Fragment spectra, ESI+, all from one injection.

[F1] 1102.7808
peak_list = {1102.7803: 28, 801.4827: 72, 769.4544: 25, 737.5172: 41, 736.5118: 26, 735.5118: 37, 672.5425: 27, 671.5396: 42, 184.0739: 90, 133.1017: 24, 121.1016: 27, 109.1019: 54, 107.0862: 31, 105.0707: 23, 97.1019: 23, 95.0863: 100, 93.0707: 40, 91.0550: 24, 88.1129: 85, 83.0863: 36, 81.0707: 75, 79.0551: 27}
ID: By mass alone: 133.1017 C10H13+, 121.1016 C9H13+, 109.1019 C8H13+, 107.0862 C8H11+, 105.0707 C8H9+, 97.1019 C7H13+, 95.0863 C7H11+, 93.0707 C7H9+, 91.0550 C7H7+, 88.1129 C5H14N+, 83.0863 C6H11+, 81.0707 C6H9+, 79.0551 C6H7+. Possible markers: 91.0550 (benzyl or tropylium). RT = 15.3 min

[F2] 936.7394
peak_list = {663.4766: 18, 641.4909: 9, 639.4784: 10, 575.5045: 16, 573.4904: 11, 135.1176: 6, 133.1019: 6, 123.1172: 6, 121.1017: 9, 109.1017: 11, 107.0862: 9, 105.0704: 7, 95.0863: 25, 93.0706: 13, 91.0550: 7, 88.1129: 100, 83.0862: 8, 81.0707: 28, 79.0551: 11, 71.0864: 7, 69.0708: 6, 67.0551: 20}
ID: By mass alone: 135.1176 C10H15+, 133.1019 C10H13+, 123.1172 C9H15+, 121.1017 C9H13+, 109.1017 C8H13+, 107.0862 C8H11+, 105.0704 C8H9+, 95.0863 C7H11+, 93.0706 C7H9+, 91.0550 C7H7+, 88.1129 C5H14N+, 83.0862 C6H11+, 81.0707 C6H9+, 79.0551 C6H7+, 71.0864 C5H11+, 69.0708 C5H9+, 67.0551 C5H7+. RT = 15.3 min

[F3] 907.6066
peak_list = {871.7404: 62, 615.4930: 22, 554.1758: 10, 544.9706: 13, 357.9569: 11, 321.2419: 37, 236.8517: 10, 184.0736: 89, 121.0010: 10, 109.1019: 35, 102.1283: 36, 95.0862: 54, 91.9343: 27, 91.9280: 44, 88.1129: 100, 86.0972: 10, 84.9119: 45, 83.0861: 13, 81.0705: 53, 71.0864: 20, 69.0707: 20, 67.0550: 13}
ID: By mass alone: 109.1019 C8H13+, 102.1283 C6H16N+, 95.0862 C7H11+, 88.1129 C5H14N+, 86.0972 C5H12N+, 83.0861 C6H11+, 81.0705 C6H9+, 71.0864 C5H11+, 69.0707 C5H9+, 67.0550 C5H7+. RT = 15.4 min

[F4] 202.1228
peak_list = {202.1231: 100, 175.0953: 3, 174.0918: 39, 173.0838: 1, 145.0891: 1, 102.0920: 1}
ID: [M+H]+ of C13H15NO; best candidate, uncertain: 6-ethoxy-2,4-dimethylquinoline, CCOc1ccc2nc(C)cc(C)c2c1. RT = 15.4 min.
Peaks:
174.0918 C11H12NO+ (C2H4 lost)
202.1231 precursor
Chance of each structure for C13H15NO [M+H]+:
0.66 6-ethoxy-2,4-dimethylquinoline, CCOc1ccc2nc(C)cc(C)c2c1
0.34 something else

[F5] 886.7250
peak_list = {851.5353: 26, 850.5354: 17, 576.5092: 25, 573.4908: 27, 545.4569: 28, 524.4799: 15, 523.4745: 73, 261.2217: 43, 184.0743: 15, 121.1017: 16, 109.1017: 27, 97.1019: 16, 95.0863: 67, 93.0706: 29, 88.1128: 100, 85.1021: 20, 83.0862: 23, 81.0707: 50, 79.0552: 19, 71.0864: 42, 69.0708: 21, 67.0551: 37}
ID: By mass alone: 121.1017 C9H13+, 109.1017 C8H13+, 97.1019 C7H13+, 95.0863 C7H11+, 93.0706 C7H9+, 88.1128 C5H14N+, 85.1021 C6H13+, 83.0862 C6H11+, 81.0707 C6H9+, 79.0552 C6H7+, 71.0864 C5H11+, 69.0708 C5H9+, 67.0551 C5H7+. RT = 15.4 min

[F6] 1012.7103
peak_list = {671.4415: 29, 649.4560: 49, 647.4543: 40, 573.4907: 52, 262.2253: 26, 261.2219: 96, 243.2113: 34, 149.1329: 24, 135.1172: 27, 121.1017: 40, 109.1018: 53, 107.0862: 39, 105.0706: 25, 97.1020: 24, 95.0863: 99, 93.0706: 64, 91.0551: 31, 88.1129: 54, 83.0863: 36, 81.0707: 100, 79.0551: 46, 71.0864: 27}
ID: By mass alone: 149.1329 C11H17+, 135.1172 C10H15+, 121.1017 C9H13+, 109.1018 C8H13+, 107.0862 C8H11+, 105.0706 C8H9+, 97.1020 C7H13+, 95.0863 C7H11+, 93.0706 C7H9+, 91.0551 C7H7+, 88.1129 C5H14N+, 83.0863 C6H11+, 81.0707 C6H9+, 79.0551 C6H7+, 71.0864 C5H11+. Possible markers: 91.0551 (benzyl or tropylium). RT = 15.4 min

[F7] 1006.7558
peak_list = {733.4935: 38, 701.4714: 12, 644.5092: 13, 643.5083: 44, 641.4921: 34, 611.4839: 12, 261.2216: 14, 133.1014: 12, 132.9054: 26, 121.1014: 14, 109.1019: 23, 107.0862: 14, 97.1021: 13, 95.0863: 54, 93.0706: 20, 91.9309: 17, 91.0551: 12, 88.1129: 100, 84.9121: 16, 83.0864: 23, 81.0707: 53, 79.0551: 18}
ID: By mass alone: 133.1014 C10H13+, 121.1014 C9H13+, 109.1019 C8H13+, 107.0862 C8H11+, 97.1021 C7H13+, 95.0863 C7H11+, 93.0706 C7H9+, 91.0551 C7H7+, 88.1129 C5H14N+, 83.0864 C6H11+, 81.0707 C6H9+, 79.0551 C6H7+. RT = 15.4 min

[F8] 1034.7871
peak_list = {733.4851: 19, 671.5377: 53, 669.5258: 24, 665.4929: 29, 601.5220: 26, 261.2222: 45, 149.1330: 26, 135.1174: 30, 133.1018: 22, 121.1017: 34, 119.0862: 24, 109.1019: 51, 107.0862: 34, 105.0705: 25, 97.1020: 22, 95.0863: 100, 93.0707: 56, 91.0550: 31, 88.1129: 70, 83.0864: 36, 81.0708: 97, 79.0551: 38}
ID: By mass alone: 149.1330 C11H17+, 135.1174 C10H15+, 133.1018 C10H13+, 121.1017 C9H13+, 119.0862 C9H11+, 109.1019 C8H13+, 107.0862 C8H11+, 105.0705 C8H9+, 97.1020 C7H13+, 95.0863 C7H11+, 93.0707 C7H9+, 91.0550 C7H7+, 88.1129 C5H14N+, 83.0864 C6H11+, 81.0708 C6H9+, 79.0551 C6H7+. Possible markers: 91.0550 (benzyl or tropylium). RT = 15.4 min

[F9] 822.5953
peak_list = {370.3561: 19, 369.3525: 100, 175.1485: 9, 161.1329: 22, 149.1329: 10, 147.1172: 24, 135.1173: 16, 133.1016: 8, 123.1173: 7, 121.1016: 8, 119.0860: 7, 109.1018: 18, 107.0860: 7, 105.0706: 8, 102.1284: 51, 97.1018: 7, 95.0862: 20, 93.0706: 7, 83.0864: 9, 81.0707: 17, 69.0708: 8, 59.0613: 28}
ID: By mass alone: 161.1329 C12H17+, 149.1329 C11H17+, 147.1172 C11H15+, 135.1173 C10H15+, 133.1016 C10H13+, 123.1173 C9H15+, 121.1016 C9H13+, 119.0860 C9H11+, 109.1018 C8H13+, 107.0860 C8H11+, 105.0706 C8H9+, 102.1284 C6H16N+, 97.1018 C7H13+, 95.0862 C7H11+, 93.0706 C7H9+, 83.0864 C6H11+, 81.0707 C6H9+, 69.0708 C5H9+, 59.0613 C2H7N2+. RT = 15.4 min

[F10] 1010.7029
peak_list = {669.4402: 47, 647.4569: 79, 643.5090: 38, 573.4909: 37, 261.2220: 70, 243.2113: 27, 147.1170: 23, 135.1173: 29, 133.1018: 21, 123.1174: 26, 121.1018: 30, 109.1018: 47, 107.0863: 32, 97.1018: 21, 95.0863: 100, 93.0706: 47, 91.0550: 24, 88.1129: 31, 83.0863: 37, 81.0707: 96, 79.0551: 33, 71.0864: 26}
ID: By mass alone: 147.1170 C11H15+, 135.1173 C10H15+, 133.1018 C10H13+, 123.1174 C9H15+, 121.1018 C9H13+, 109.1018 C8H13+, 107.0863 C8H11+, 97.1018 C7H13+, 95.0863 C7H11+, 93.0706 C7H9+, 91.0550 C7H7+, 88.1129 C5H14N+, 83.0863 C6H11+, 81.0707 C6H9+, 79.0551 C6H7+, 71.0864 C5H11+. Possible markers: 91.0550 (benzyl or tropylium). RT = 15.4 min

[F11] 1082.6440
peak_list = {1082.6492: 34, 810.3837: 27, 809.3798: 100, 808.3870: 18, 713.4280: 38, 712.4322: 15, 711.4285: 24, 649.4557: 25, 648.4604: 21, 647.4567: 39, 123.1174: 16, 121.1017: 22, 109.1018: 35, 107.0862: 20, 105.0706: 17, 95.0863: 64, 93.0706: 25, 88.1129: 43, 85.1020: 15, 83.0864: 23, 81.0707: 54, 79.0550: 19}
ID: By mass alone: 123.1174 C9H15+, 121.1017 C9H13+, 109.1018 C8H13+, 107.0862 C8H11+, 105.0706 C8H9+, 95.0863 C7H11+, 93.0706 C7H9+, 88.1129 C5H14N+, 85.1020 C6H13+, 83.0864 C6H11+, 81.0707 C6H9+, 79.0550 C6H7+. RT = 15.4 min

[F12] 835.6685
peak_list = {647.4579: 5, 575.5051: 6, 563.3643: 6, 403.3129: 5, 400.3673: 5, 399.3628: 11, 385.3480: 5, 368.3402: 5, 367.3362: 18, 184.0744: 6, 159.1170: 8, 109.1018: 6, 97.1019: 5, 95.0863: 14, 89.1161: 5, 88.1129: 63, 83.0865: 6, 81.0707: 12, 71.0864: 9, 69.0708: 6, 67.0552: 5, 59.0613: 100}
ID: Probably SM 42:2;O2, C47H93N2O6P, as [M+Na]+. This ion alone may not settle the call. RT = 15.4 min.
Peaks:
59.0613 C2H7N2+
67.0552 C5H7+
69.0708 C5H9+
71.0864 C5H11+
81.0707 C6H9+
83.0865 C6H11+
88.1129 C5H14N+
95.0863 C7H11+
97.1019 C7H13+
109.1018 C8H13+
159.1170 C12H15+

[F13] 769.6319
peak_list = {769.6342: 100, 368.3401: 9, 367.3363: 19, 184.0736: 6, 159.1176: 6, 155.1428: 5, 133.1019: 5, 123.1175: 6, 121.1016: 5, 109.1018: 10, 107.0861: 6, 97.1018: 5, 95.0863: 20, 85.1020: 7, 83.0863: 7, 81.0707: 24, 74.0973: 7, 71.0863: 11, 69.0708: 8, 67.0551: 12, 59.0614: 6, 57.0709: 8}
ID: Best ion formula, uncertain: C47H86NaO6+. RT = 15.4 min.
Peaks:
57.0709 C4H9+
67.0551 C5H7+
69.0708 C5H9+
71.0863 C5H11+
81.0707 C6H9+
83.0863 C6H11+
85.1020 C6H13+
95.0863 C7H11+
97.1018 C7H13+
107.0861 C8H11+
109.1018 C8H13+
121.1016 C9H13+
123.1175 C9H15+
133.1019 C10H13+
155.1428 C10H19O+
159.1176 C12H15+
184.0736 C9H12O4+•
769.6342 precursor

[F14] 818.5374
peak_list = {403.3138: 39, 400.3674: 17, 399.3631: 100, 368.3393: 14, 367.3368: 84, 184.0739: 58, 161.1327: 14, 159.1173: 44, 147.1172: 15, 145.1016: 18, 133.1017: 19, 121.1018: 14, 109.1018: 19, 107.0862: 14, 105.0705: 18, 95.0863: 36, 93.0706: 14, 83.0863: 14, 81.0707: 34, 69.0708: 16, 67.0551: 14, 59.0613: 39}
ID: By mass alone: 161.1327 C12H17+, 159.1173 C12H15+, 147.1172 C11H15+, 145.1016 C11H13+, 133.1017 C10H13+, 121.1018 C9H13+, 109.1018 C8H13+, 107.0862 C8H11+, 105.0705 C8H9+, 95.0863 C7H11+, 93.0706 C7H9+, 83.0863 C6H11+, 81.0707 C6H9+, 69.0708 C5H9+, 67.0551 C5H7+, 59.0613 C2H7N2+. RT = 15.4 min

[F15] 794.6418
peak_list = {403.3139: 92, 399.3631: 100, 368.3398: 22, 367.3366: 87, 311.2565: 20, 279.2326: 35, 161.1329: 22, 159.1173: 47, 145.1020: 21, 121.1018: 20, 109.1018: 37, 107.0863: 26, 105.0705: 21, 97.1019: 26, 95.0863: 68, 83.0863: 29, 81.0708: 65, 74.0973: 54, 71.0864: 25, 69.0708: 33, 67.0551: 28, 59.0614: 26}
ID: By mass alone: 161.1329 C12H17+, 159.1173 C12H15+, 145.1020 C11H13+, 121.1018 C9H13+, 109.1018 C8H13+, 107.0863 C8H11+, 105.0705 C8H9+, 97.1019 C7H13+, 95.0863 C7H11+, 83.0863 C6H11+, 81.0708 C6H9+, 74.0973 C4H12N+, 71.0864 C5H11+, 69.0708 C5H9+, 67.0551 C5H7+, 59.0614 C2H7N2+. RT = 15.4 min

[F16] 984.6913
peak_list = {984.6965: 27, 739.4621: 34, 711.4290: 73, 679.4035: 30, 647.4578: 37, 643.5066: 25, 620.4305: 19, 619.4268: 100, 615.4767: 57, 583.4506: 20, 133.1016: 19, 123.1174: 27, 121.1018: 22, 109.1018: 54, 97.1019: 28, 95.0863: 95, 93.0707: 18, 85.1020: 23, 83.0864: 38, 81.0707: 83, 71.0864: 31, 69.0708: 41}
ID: By mass alone: 133.1016 C10H13+, 123.1174 C9H15+, 121.1018 C9H13+, 109.1018 C8H13+, 97.1019 C7H13+, 95.0863 C7H11+, 93.0707 C7H9+, 85.1020 C6H13+, 83.0864 C6H11+, 81.0707 C6H9+, 71.0864 C5H11+, 69.0708 C5H9+. RT = 15.4 min

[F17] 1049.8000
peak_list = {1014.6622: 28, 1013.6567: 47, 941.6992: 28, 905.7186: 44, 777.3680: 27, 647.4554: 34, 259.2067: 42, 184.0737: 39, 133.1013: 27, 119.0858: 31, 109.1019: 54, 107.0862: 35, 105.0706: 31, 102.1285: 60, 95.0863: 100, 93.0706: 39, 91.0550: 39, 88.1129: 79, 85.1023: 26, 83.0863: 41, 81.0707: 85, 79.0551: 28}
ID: By mass alone: 133.1013 C10H13+, 119.0858 C9H11+, 109.1019 C8H13+, 107.0862 C8H11+, 105.0706 C8H9+, 102.1285 C6H16N+, 95.0863 C7H11+, 93.0706 C7H9+, 91.0550 C7H7+, 88.1129 C5H14N+, 85.1023 C6H13+, 83.0863 C6H11+, 81.0707 C6H9+, 79.0551 C6H7+. Possible markers: 91.0550 (benzyl or tropylium). RT = 15.4 min

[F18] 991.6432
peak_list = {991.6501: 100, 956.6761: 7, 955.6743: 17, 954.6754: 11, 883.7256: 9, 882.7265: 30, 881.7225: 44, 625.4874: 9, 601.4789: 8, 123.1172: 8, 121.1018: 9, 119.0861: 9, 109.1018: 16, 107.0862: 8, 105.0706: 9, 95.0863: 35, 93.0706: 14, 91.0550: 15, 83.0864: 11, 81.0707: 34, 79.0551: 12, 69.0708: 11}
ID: Neutral losses: HCl to 955.6743. By mass alone: 123.1172 C9H15+, 121.1018 C9H13+, 119.0861 C9H11+, 109.1018 C8H13+, 107.0862 C8H11+, 105.0706 C8H9+, 95.0863 C7H11+, 93.0706 C7H9+, 91.0550 C7H7+, 83.0864 C6H11+, 81.0707 C6H9+, 79.0551 C6H7+, 69.0708 C5H9+. Possible markers: 91.0550 (benzyl or tropylium). RT = 15.4 min

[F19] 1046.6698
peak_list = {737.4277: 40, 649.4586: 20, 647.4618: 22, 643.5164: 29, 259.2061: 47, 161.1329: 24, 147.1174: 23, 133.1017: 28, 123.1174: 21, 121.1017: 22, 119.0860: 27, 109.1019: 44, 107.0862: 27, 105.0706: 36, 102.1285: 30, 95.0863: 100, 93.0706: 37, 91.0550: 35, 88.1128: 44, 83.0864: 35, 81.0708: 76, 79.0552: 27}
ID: By mass alone: 161.1329 C12H17+, 147.1174 C11H15+, 133.1017 C10H13+, 123.1174 C9H15+, 121.1017 C9H13+, 119.0860 C9H11+, 109.1019 C8H13+, 107.0862 C8H11+, 105.0706 C8H9+, 102.1285 C6H16N+, 95.0863 C7H11+, 93.0706 C7H9+, 91.0550 C7H7+, 88.1128 C5H14N+, 83.0864 C6H11+, 81.0708 C6H9+, 79.0552 C6H7+. Possible markers: 91.0550 (benzyl or tropylium). RT = 15.4 min

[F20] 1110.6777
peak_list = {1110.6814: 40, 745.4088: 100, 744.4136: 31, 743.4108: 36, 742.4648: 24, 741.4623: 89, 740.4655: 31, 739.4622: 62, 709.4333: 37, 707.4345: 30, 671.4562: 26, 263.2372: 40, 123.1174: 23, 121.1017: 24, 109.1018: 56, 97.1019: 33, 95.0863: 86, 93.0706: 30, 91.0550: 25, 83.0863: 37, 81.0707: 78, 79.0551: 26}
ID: By mass alone: 123.1174 C9H15+, 121.1017 C9H13+, 109.1018 C8H13+, 97.1019 C7H13+, 95.0863 C7H11+, 93.0706 C7H9+, 91.0550 C7H7+, 83.0863 C6H11+, 81.0707 C6H9+, 79.0551 C6H7+. Possible markers: 91.0550 (benzyl or tropylium). RT = 15.5 min

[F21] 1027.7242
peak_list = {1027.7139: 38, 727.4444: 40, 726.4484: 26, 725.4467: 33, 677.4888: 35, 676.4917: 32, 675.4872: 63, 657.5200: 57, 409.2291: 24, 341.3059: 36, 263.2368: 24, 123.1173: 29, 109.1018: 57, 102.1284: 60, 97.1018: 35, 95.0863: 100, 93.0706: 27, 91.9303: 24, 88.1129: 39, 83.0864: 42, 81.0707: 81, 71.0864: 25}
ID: By mass alone: 123.1173 C9H15+, 109.1018 C8H13+, 102.1284 C6H16N+, 97.1018 C7H13+, 95.0863 C7H11+, 93.0706 C7H9+, 88.1129 C5H14N+, 83.0864 C6H11+, 81.0707 C6H9+, 71.0864 C5H11+. RT = 15.5 min

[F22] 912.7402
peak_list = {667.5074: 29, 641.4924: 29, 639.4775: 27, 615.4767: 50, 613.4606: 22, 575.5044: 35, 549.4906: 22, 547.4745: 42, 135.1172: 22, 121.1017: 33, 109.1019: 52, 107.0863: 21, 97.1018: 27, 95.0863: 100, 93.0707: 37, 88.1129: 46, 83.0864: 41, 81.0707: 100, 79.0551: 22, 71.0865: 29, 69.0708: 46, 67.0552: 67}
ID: By mass alone: 135.1172 C10H15+, 121.1017 C9H13+, 109.1019 C8H13+, 107.0863 C8H11+, 97.1018 C7H13+, 95.0863 C7H11+, 93.0707 C7H9+, 88.1129 C5H14N+, 83.0864 C6H11+, 81.0707 C6H9+, 79.0551 C6H7+, 71.0865 C5H11+, 69.0708 C5H9+, 67.0552 C5H7+. RT = 15.5 min

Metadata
Organism: Homo sapiens
Mass spectrometer: Q-Exactive
Preparation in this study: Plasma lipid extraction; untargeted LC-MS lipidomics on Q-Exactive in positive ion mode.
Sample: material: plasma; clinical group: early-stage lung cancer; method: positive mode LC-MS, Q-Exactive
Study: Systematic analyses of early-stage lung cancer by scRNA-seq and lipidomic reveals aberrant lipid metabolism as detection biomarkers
